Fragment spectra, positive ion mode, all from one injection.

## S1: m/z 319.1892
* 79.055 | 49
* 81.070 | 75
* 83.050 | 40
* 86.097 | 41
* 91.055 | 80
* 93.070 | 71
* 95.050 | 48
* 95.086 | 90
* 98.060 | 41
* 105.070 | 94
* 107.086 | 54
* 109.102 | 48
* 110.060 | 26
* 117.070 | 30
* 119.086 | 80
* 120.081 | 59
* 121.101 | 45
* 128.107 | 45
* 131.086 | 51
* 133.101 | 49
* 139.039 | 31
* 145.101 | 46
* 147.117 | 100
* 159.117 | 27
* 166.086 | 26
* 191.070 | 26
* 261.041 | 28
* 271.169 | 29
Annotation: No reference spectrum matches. No formula scored well. By mass alone: 159.117 C12H15+, 147.117 C11H15+, 145.101 C11H13+, 139.039 C7H7O3+, 133.101 C10H13+, 131.086 C10H11+, 128.107 C7H14NO+, 121.101 C9H13+, 120.081 C8H10N+, 119.086 C9H11+, 117.070 C9H9+, 110.060 C6H8NO+, 109.102 C8H13+, 107.086 C8H11+, 105.070 C8H9+, 98.060 C5H8NO+, 95.086 C7H11+, 95.050 C6H7O+, 93.070 C7H9+, 91.055 C7H7+, 86.097 C5H12N+, 83.050 C5H7O+, 81.070 C6H9+, 79.055 C6H7+. It comes off at 10.3 min.

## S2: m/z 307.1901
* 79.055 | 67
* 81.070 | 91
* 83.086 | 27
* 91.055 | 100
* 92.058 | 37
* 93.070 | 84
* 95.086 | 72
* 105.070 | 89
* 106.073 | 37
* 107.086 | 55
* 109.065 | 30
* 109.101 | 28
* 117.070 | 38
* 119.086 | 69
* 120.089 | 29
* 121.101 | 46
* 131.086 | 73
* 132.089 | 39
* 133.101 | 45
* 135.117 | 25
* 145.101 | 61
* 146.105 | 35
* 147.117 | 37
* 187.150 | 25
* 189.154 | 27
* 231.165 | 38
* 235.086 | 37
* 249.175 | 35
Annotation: Likely formula C18H26O4 ([M+H]+, ion C18H27O4+). (p = 0.84). It comes off at 10.6 min.
Possible structures for C18H26O4 [M+H]+ (probability): 6% COC(=O)C1CC2C(=CCC3C(C)(C)CCCC23C)C(=O)O1; 94% none of these
Peaks: 147.117 = C11H15+; 145.101 = C11H13+; 135.117 = C10H15+; 133.101 = C10H13+; 131.086 = C10H11+; 121.101 = C9H13+; 119.086 = C9H11+; 117.070 = C9H9+; 109.101 = C8H13+; 109.065 = C7H9O+; 107.086 = C8H11+; 105.070 = C8H9+; 95.086 = C7H11+; 93.070 = C7H9+; 91.055 = C7H7+; 83.086 = C6H11+; 81.070 = C6H9+; 79.055 = C6H7+

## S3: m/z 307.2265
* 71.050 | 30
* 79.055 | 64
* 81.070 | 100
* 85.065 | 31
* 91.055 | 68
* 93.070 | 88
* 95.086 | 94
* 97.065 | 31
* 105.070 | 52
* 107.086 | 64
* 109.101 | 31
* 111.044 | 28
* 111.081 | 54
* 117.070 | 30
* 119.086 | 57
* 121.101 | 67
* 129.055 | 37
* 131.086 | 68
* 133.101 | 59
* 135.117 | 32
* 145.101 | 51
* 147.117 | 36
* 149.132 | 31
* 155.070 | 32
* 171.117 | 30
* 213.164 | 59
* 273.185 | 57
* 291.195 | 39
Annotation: Tentatively the lipid MG 16:3 (C19H32O4, [M+H-H2O]+). (p = 0.56). It comes off at 10.5 min.
Peaks: 291.195 = C18H27O3+; 273.185 = C18H25O2+; 213.164 = C16H21+; 155.070 = C8H11O3+; 149.132 = C11H17+; 147.117 = C11H15+; 145.101 = C11H13+; 135.117 = C10H15+; 133.101 = C10H13+; 131.086 = C10H11+; 129.055 = C6H9O3+; 121.101 = C9H13+; 119.086 = C9H11+; 117.070 = C9H9+; 111.081 = C7H11O+; 111.044 = C6H7O2+; 109.101 = C8H13+; 107.086 = C8H11+; 105.070 = C8H9+; 97.065 = C6H9O+; 95.086 = C7H11+; 93.070 = C7H9+; 91.055 = C7H7+; 85.065 = C5H9O+; 81.070 = C6H9+; 79.055 = C6H7+; 71.050 = C4H7O+

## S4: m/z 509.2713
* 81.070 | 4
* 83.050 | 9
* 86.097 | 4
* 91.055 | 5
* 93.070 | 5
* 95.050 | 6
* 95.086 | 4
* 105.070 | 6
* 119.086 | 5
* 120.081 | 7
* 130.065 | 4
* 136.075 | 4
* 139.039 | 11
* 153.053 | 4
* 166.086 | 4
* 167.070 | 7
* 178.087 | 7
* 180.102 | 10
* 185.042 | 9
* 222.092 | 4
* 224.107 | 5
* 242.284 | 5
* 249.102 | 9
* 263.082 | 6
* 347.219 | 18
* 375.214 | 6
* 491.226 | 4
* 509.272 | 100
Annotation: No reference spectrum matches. No formula scored well. Losses from the precursor: C6H10O5 to 347.219. By mass alone: 139.039 C7H7O3+, 136.075 C8H10NO+, 130.065 C9H8N+, 120.081 C8H10N+, 119.086 C9H11+, 105.070 C8H9+, 95.086 C7H11+, 95.050 C6H7O+, 93.070 C7H9+, 91.055 C7H7+, 81.070 C6H9+. It comes off at 10.5 min.

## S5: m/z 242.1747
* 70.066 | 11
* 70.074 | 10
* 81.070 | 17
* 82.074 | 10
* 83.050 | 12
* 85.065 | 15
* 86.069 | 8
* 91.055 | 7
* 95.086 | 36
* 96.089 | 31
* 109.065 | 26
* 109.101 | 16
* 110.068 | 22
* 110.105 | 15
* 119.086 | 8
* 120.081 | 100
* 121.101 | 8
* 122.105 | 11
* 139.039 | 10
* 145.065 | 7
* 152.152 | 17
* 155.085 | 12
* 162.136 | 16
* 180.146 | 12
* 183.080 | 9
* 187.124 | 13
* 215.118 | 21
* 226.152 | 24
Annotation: Ion formula C13H24NO3+; adduct and structure open. A better scan would help confirm this. (p = 0.93). It comes off at 10.4 min.
Peaks: 121.101 = C9H13+; 119.086 = C9H11+; 109.101 = C8H13+; 109.065 = C7H9O+; 95.086 = C7H11+; 91.055 = C7H7+; 85.065 = C5H9O+; 83.050 = C5H7O+; 81.070 = C6H9+

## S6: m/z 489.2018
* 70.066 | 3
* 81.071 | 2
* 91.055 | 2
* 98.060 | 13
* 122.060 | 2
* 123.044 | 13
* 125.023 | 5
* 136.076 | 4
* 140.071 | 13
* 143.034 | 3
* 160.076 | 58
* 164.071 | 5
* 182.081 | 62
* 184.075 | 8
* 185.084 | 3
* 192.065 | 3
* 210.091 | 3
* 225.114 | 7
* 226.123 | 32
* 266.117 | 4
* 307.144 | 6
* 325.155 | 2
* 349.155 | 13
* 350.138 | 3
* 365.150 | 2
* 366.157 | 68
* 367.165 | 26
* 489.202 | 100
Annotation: Likely formula C28H28N2O6 ([M+H]+, ion C28H29N2O6+). A better scan would help confirm this. (p = 0.72). It comes off at 10.6 min.
Peaks: 489.202 = precursor; 367.165 = C21H23N2O4+; 366.157 = C21H22N2O4+•; 350.138 = C21H20NO4+; 349.155 = C21H21N2O3+; 307.144 = C19H19N2O2+; 266.117 = C17H16NO2+; 226.123 = C15H16NO+; 225.114 = C15H15NO+•; 210.091 = C14H12NO+; 192.065 = C10H10NO3+; 184.075 = C12H10NO+; 182.081 = C9H12NO3+; 164.071 = C9H10NO2+; 160.076 = C10H10NO+; 140.071 = C7H10NO2+; 136.076 = C8H10NO+; 125.023 = C6H5O3+; 123.044 = C7H7O2+; 98.060 = C5H8NO+

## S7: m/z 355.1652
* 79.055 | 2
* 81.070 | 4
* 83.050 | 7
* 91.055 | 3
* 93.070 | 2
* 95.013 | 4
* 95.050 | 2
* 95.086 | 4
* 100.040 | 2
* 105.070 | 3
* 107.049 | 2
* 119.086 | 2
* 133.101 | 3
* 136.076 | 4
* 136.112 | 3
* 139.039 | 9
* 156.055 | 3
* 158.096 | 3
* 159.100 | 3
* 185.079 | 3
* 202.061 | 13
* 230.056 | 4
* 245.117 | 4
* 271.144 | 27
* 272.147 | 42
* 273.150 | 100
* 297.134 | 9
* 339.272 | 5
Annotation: Best ion formula, uncertain: C20H23N2O4+. Another ion of the same compound would help confirm this. It comes off at 10.5 min.

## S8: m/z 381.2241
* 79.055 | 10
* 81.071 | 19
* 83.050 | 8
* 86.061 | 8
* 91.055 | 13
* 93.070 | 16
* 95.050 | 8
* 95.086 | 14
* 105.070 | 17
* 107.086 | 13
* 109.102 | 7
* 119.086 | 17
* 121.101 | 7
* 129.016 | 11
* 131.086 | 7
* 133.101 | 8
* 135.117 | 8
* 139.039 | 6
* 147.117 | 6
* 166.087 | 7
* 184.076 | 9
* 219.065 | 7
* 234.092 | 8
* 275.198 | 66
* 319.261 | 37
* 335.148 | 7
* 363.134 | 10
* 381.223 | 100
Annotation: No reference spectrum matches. No formula scored well. By mass alone: 166.087 C9H12NO2+, 147.117 C11H15+, 139.039 C7H7O3+, 135.117 C10H15+, 133.101 C10H13+, 131.086 C10H11+, 121.101 C9H13+, 119.086 C9H11+, 109.102 C8H13+, 107.086 C8H11+, 105.070 C8H9+, 95.086 C7H11+, 95.050 C6H7O+, 93.070 C7H9+, 91.055 C7H7+, 86.061 C4H8NO+, 83.050 C5H7O+, 79.055 C6H7+. It comes off at 10.5 min.

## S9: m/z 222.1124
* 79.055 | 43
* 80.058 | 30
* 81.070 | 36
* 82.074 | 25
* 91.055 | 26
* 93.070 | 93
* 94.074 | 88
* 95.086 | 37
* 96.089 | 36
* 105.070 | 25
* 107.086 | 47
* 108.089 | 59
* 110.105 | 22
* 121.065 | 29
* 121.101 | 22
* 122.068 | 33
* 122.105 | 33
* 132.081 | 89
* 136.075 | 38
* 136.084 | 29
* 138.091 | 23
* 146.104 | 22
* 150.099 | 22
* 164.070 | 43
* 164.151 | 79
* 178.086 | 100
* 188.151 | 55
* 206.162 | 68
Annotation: Likely formula C12H15NO3 ([M+H]+, ion C12H16NO3+). Some main peaks are unassigned, so the spectrum may be mixed. It comes off at 10.4 min.

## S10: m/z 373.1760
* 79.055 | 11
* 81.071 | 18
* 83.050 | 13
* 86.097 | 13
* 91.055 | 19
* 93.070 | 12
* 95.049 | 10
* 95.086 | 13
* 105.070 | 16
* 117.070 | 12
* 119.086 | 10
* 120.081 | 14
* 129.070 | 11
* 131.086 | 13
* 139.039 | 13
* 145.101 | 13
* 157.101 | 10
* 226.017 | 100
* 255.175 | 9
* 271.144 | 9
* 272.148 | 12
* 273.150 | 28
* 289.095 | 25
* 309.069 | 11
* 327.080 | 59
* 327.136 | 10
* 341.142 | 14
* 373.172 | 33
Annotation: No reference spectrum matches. No formula scored well. Losses from the precursor: C2H6O to 327.136. By mass alone: 157.101 C12H13+, 145.101 C11H13+, 139.039 C7H7O3+, 131.086 C10H11+, 129.070 C10H9+, 120.081 C8H10N+, 119.086 C9H11+, 117.070 C9H9+, 105.070 C8H9+, 95.086 C7H11+, 95.049 C6H7O+, 93.070 C7H9+, 91.055 C7H7+, 86.097 C5H12N+, 83.050 C5H7O+. It comes off at 10.7 min.

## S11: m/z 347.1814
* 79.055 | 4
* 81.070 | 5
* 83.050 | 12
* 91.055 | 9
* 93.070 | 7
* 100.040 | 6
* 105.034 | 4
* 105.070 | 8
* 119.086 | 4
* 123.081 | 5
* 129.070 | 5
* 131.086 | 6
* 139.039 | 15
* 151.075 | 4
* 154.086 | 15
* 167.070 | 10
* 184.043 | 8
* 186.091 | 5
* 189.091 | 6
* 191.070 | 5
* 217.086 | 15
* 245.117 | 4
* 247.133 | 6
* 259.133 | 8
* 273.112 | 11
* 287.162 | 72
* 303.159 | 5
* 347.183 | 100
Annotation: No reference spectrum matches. No formula scored well. Losses from the precursor: C2H4O2 to 287.162. By mass alone: 167.070 C9H11O3+, 154.086 C8H12NO2+, 139.039 C7H7O3+, 131.086 C10H11+, 129.070 C10H9+, 123.081 C8H11O+, 119.086 C9H11+, 105.070 C8H9+, 100.040 C4H6NO2+, 93.070 C7H9+, 91.055 C7H7+, 83.050 C5H7O+, 81.070 C6H9+, 79.055 C6H7+. It comes off at 10.4 min.

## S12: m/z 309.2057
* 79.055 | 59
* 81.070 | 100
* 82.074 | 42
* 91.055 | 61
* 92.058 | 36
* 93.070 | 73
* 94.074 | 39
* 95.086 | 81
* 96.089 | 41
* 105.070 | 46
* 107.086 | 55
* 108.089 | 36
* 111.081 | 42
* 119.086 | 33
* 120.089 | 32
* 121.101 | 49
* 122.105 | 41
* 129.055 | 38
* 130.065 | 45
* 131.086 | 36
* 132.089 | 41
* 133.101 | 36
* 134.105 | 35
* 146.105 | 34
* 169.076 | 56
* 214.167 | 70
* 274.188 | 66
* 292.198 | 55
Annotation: Ion formula C18H29O4+; adduct and structure open. Some main peaks are unassigned, so the spectrum may be mixed. It comes off at 10.5 min.

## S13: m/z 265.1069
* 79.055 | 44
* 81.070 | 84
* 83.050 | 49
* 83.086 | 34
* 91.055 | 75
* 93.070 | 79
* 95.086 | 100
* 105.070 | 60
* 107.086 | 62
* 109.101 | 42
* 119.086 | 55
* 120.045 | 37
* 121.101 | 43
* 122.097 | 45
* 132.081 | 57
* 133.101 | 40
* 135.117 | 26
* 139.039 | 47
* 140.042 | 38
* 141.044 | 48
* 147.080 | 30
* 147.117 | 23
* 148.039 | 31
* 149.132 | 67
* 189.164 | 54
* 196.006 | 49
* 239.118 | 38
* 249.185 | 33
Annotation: Likely formula C14H16O5 ([M+H]+, ion C14H17O5+). (p = 0.84). It comes off at 10.4 min.
Peaks: 149.132 = C11H17+; 147.117 = C11H15+; 147.080 = C10H11O+; 139.039 = C7H7O3+; 135.117 = C10H15+; 133.101 = C10H13+; 121.101 = C9H13+; 119.086 = C9H11+; 109.101 = C8H13+; 107.086 = C8H11+; 105.070 = C8H9+; 95.086 = C7H11+; 93.070 = C7H9+; 91.055 = C7H7+; 83.086 = C6H11+; 83.050 = C5H7O+; 81.070 = C6H9+; 79.055 = C6H7+

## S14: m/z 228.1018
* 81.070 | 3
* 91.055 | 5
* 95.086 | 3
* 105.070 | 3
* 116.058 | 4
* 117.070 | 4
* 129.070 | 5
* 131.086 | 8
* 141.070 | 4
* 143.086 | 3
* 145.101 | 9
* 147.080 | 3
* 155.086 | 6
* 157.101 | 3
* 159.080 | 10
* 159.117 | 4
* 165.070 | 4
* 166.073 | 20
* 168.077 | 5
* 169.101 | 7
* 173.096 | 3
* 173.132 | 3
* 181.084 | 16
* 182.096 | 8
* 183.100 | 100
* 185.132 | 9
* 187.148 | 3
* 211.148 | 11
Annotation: Best ion formula, uncertain: C14H14NO2+. The call may need more than this one scan. Some main peaks are unassigned, so the spectrum may be mixed. It comes off at 10.5 min.

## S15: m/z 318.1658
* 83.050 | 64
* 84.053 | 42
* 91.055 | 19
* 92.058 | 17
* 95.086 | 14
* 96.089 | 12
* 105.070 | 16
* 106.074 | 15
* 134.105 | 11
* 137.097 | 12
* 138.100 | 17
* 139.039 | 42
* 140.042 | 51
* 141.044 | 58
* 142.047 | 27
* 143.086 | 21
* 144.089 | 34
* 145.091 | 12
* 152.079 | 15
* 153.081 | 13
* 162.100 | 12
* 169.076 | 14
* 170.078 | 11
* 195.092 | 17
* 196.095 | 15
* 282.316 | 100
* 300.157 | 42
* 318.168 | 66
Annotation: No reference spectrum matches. No formula scored well. By mass alone: 143.086 C11H11+, 139.039 C7H7O3+, 137.097 C9H13O+, 105.070 C8H9+, 95.086 C7H11+, 91.055 C7H7+, 83.050 C5H7O+. It comes off at 10.7 min.

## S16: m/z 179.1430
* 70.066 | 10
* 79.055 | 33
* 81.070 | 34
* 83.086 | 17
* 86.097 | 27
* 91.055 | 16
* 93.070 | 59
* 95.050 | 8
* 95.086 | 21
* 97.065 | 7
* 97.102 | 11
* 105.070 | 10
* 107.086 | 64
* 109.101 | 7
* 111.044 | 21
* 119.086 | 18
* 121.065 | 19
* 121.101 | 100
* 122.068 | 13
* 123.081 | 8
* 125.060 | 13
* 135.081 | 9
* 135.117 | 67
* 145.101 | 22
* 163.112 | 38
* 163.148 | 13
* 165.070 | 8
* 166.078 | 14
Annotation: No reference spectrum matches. No formula scored well. By mass alone: 163.148 C12H19+, 163.112 C11H15O+, 135.117 C10H15+, 135.081 C9H11O+, 123.081 C8H11O+, 121.101 C9H13+, 121.065 C8H9O+, 119.086 C9H11+, 109.101 C8H13+, 107.086 C8H11+, 105.070 C8H9+, 97.102 C7H13+, 97.065 C6H9O+, 95.086 C7H11+, 95.050 C6H7O+, 93.070 C7H9+, 91.055 C7H7+, 83.086 C6H11+, 81.070 C6H9+, 79.055 C6H7+. It comes off at 10.4 min.

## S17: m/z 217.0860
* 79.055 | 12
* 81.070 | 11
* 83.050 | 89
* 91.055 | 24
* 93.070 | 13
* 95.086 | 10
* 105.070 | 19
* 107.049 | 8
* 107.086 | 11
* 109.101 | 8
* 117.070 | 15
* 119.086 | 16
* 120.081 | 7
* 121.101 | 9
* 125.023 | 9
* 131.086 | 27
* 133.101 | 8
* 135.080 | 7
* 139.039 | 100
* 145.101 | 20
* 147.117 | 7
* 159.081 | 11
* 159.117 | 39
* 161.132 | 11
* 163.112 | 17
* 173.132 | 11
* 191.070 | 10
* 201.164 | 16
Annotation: Likely formula C13H12O3 ([M+H]+, ion C13H13O3+). A better scan would help confirm this. (p = 0.75). It comes off at 10.6 min.
Peaks: 191.070 = C11H11O3+; 159.081 = C11H11O+; 145.101 = C11H13+; 139.039 = C7H7O3+; 135.080 = C9H11O+; 133.101 = C10H13+; 131.086 = C10H11+; 125.023 = C6H5O3+; 119.086 = C9H11+; 117.070 = C9H9+; 107.049 = C7H7O+; 105.070 = C8H9+; 93.070 = C7H9+; 91.055 = C7H7+; 83.050 = C5H7O+; 81.070 = C6H9+; 79.055 = C6H7+

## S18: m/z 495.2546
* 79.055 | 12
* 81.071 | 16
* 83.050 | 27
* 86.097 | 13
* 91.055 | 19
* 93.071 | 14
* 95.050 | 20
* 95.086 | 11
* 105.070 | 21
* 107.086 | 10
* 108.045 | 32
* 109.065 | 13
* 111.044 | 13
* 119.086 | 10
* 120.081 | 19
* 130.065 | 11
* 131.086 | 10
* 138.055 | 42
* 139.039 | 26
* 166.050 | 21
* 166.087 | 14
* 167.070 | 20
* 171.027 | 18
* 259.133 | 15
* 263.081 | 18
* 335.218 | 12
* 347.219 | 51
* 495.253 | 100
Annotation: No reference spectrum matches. No formula scored well. By mass alone: 166.087 C9H12NO2+, 166.050 C8H8NO3+, 139.039 C7H7O3+, 138.055 C7H8NO2+, 131.086 C10H11+, 130.065 C9H8N+, 120.081 C8H10N+, 119.086 C9H11+, 111.044 C6H7O2+, 109.065 C7H9O+, 108.045 C6H6NO+, 107.086 C8H11+, 105.070 C8H9+, 95.086 C7H11+, 95.050 C6H7O+, 93.071 C7H9+, 91.055 C7H7+, 86.097 C5H12N+. It comes off at 10.4 min.

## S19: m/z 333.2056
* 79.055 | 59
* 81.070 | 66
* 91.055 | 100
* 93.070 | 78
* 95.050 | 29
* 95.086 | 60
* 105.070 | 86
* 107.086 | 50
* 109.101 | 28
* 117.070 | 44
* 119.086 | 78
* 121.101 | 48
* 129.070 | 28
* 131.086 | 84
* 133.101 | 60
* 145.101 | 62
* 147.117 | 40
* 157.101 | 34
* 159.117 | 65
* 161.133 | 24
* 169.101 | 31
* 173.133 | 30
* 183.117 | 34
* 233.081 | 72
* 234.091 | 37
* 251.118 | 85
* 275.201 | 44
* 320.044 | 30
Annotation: Likely formula C20H28O4 ([M+H]+, ion C20H29O4+). (p = 0.72). It comes off at 10.6 min.
Peaks: 275.201 = C18H27O2+; 233.081 = C13H13O4+; 183.117 = C14H15+; 173.133 = C13H17+; 169.101 = C13H13+; 161.133 = C12H17+; 159.117 = C12H15+; 157.101 = C12H13+; 147.117 = C11H15+; 145.101 = C11H13+; 133.101 = C10H13+; 131.086 = C10H11+; 129.070 = C10H9+; 121.101 = C9H13+; 119.086 = C9H11+; 117.070 = C9H9+; 109.101 = C8H13+; 107.086 = C8H11+; 105.070 = C8H9+; 95.086 = C7H11+; 95.050 = C6H7O+; 93.070 = C7H9+; 91.055 = C7H7+; 81.070 = C6H9+; 79.055 = C6H7+

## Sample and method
Source given for the study: Streptomyces
MS platform: Q Exactive
This injection: extract: methanol; genotype: wild type
Dataset: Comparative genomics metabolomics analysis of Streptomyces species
